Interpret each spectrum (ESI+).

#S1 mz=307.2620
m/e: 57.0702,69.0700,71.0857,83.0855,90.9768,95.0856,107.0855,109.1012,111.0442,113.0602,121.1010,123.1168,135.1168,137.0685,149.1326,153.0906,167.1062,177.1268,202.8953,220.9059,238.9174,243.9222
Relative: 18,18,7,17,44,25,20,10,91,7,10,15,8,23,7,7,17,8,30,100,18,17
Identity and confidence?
C20H35O2+; most likely C20H34O2 as [M+H]+. No structure assigned. Some main peaks are unassigned, so the spectrum may be mixed. RT = 448 s

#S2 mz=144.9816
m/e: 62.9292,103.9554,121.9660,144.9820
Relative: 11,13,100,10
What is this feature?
Likely inorganic or metal-containing ion. (p = 0.80). RT = 449 s

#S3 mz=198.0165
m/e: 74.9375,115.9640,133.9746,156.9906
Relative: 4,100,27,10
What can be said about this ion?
Likely inorganic or metal-containing ion. (p = 0.80). RT = 451 s

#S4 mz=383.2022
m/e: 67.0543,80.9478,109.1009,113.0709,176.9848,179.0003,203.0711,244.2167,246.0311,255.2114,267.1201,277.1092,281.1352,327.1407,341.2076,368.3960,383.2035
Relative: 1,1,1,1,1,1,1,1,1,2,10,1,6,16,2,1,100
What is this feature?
Tentatively Tributyl citrate, CCCCOC(=O)CC(O)(CC(=O)OCCCC)C(=O)OCCCC (C18H32O7, [M+Na]+). Likely class: Carboxylic acids and derivatives. (p = 0.70). RT = 452 s.
Ranked candidates for C18H32O7 [M+Na]+: 0.70 Tributyl citrate, CCCCOC(=O)CC(O)(CC(=O)OCCCC)C(=O)OCCCC | 0.12 tris(2-methylpropyl) 2-hydroxypropane-1,2,3-tricarboxylate, CC(C)COC(=O)CC(O)(CC(=O)OCC(C)C)C(=O)OCC(C)C | 0.03 CCCCOC(=O)CC(CCCC)(OCC(=O)O)C(=O)OCCCC | 0.15 other
Peaks: 383.2035: precursor | 327.1407: C14H24NaO7+ (loss of C4H8) | 281.1352: C13H22NaO5+ | 267.1201: C12H20NaO5+ | 203.0711: C12H11O3+ | 109.1009: C8H13+ | 67.0543: C5H7+

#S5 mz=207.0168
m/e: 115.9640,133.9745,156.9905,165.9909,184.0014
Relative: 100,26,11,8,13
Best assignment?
Likely inorganic or metal-containing ion. (p = 0.80). RT = 454 s

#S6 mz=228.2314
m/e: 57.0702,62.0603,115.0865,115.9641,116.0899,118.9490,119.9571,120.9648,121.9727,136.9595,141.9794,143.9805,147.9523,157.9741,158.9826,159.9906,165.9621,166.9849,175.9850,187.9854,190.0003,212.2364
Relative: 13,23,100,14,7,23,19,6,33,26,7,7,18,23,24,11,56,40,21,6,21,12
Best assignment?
Best ion formula, uncertain: C14H30NO+. This scan alone may not settle the call. Some main peaks are unassigned, so the spectrum may be mixed. RT = 455 s

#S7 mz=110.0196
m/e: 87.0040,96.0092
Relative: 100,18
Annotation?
Likely magnesium adduct ion: MgC2H4N3O+. (p = 0.92). RT = 456 s

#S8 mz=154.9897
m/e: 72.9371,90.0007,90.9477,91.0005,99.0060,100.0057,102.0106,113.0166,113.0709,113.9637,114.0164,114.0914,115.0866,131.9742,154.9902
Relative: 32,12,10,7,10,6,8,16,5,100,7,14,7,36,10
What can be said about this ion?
Likely iron adduct ion: FeC4H7N2O+. (p = 0.91). RT = 457 s

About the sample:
Organism: Ovis aries
Acquired on: Q Exactive
Method: LC-MS/MS, Q Exactive, DDA
Extract: 50% methanol
Material: feces
Title: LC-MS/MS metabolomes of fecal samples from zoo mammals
